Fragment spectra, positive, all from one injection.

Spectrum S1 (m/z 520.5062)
93.0699 : 7 C7H9+ / 95.0855 : 9 C7H11+ / 97.1011 : 9 C7H13+ / 107.0855 : 6 C8H11+ / 109.1011 : 7 C8H13+
111.1169 : 5 C8H15+ / 121.1011 : 11 C9H13+ / 123.1169 : 2 / 135.1166 : 8 C10H15+ / 149.1324 : 3
184.0729 : 10 / 256.2628 : 5 C16H34NO+ / 264.2682 : 23 C18H34N+ / 265.2520 : 3 / 270.3146 : 4 C18H40N+
280.2631 : 53 C18H34NO+ / 282.2786 : 3 / 502.4978 : 100 C34H64NO+ (H2O lost) / 520.5086 : 18 precursor
Annotation: Likely the lipid Cer 34:1;O2 (C34H67NO3, [M+H-H2O]+). Confidence 0.76. RT 3149 s.

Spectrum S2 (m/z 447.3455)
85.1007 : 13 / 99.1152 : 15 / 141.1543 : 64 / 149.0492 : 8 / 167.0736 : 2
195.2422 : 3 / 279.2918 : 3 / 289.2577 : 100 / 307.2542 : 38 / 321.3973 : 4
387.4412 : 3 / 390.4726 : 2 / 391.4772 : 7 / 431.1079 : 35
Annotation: Tentative composition C28H47O4+. Some main peaks are unassigned, so the spectrum may be mixed. RT 3140 s.

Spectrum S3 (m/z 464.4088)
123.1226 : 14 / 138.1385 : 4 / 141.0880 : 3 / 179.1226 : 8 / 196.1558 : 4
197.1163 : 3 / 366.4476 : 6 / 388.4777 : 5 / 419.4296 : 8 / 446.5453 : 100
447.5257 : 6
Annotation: Ion formula C29H54NO3+; adduct and structure open. This scan alone may not settle the call. Some main peaks are unassigned, so the spectrum may be mixed. RT 2953 s.

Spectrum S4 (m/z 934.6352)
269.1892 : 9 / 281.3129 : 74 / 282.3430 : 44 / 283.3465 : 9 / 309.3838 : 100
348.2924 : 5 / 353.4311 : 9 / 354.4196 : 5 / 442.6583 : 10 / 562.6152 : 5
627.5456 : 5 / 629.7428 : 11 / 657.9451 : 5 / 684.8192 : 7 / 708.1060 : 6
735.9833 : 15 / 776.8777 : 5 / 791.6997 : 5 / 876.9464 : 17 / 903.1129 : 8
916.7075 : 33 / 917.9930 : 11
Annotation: Tentative composition C49H93NO13P+. Some main peaks are unassigned, so the spectrum may be mixed. RT 3336 s.

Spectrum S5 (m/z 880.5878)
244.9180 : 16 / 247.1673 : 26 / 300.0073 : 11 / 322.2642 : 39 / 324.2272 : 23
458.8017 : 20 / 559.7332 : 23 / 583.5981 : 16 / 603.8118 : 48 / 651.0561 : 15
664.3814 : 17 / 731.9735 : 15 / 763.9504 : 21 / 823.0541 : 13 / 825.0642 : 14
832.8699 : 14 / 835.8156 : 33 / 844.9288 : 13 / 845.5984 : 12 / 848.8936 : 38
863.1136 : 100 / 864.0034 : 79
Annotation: Tentative composition C45H87NO13P+. Some main peaks are unassigned, so the spectrum may be mixed. RT 3059 s.

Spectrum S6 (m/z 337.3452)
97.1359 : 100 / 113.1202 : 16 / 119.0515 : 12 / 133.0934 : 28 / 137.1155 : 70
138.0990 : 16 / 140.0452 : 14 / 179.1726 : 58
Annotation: Ion formula C23H45O+; adduct and structure open. This scan alone may not settle the call. Some main peaks are unassigned, so the spectrum may be mixed. RT 2694 s.

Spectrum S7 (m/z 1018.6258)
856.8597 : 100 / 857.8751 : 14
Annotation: Tentative composition C50H93NNaO18+. This scan alone may not settle the call. RT 2655 s.

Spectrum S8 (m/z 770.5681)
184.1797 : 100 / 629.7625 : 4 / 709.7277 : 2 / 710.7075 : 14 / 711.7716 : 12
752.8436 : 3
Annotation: Tentative composition C41H82NNaO8P+. This ion alone may not settle the call. Some main peaks are unassigned, so the spectrum may be mixed. RT 3266 s.

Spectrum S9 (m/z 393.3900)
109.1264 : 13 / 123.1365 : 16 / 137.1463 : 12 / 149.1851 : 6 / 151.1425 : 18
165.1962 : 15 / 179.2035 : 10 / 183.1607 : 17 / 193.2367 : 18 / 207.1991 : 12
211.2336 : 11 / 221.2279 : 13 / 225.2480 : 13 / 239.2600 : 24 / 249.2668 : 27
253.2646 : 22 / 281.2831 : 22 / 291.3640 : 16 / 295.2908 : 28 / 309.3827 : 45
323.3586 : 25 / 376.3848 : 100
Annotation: Unassigned. RT 2719 s.

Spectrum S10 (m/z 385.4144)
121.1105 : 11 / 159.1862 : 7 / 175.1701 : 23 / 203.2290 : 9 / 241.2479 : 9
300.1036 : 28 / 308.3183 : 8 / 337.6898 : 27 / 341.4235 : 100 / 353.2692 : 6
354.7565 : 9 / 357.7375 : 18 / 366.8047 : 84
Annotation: Losses from the precursor: CO2 to 341.4235. Low-mass fragments fit 159.1862 C9H23N2+. RT 2984 s.

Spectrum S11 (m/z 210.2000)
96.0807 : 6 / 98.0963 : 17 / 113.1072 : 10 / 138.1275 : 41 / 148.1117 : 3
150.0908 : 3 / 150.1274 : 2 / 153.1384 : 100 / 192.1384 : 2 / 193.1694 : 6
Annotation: Unassigned. RT 3275 s.

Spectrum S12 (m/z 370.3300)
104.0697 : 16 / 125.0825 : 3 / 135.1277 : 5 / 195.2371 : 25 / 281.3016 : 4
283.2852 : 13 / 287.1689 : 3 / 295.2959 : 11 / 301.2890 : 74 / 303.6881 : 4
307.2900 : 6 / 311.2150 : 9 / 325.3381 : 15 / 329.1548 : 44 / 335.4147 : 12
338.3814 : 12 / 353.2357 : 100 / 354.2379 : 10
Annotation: Tentative composition C22H44NO3+. Some main peaks are unassigned, so the spectrum may be mixed. RT 2690 s.

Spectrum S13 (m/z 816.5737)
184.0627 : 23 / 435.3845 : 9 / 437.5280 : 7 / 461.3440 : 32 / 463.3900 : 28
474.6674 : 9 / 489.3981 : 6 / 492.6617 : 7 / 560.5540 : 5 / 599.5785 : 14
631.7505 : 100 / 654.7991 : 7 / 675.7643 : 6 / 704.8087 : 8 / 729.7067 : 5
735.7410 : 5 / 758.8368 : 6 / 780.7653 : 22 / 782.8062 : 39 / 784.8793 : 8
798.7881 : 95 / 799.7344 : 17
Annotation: Ion formula C44H83NO10P+; adduct and structure open. This scan alone may not settle the call. Some main peaks are unassigned, so the spectrum may be mixed. RT 2740 s.

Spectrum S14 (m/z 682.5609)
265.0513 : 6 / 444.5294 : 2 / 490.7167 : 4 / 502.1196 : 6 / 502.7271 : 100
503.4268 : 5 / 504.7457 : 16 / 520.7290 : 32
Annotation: Ion formula C40H76NO7+; adduct and structure open. This scan alone may not settle the call. Some main peaks are unassigned, so the spectrum may be mixed. RT 3195 s.

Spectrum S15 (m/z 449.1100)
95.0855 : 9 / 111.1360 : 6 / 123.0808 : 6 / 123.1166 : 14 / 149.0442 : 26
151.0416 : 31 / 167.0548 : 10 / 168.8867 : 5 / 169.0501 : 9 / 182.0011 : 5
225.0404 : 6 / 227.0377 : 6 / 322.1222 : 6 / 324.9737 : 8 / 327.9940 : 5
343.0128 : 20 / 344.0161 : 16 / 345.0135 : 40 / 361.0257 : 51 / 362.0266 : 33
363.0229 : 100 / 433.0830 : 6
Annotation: Low-mass fragments fit 123.1166 C9H15+, 95.0855 C7H11+. RT 3083 s.

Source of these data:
Organism or sample type: Homo sapiens
Mass spectrometer: LTQ Orbitrap Velos
Run details: method: lipidomics LC-MS/MS positive mode, HSS T3 column, LTQ Orbitrap Velos; time: 12 h; treatment: mock infection; material: primary human airway epithelial cells
Title: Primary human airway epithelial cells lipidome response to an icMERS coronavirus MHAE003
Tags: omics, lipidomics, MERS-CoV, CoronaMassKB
